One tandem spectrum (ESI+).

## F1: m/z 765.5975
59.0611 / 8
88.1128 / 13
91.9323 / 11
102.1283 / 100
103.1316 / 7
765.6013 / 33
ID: Ion formula probably C47H82NaO6+. A better scan would help confirm this. Much of the strong signal is not assigned to this ion. Retention 14.7 min.

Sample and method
Organism or sample type: Homo sapiens
Mass spectrometer: Q-Exactive
Preparation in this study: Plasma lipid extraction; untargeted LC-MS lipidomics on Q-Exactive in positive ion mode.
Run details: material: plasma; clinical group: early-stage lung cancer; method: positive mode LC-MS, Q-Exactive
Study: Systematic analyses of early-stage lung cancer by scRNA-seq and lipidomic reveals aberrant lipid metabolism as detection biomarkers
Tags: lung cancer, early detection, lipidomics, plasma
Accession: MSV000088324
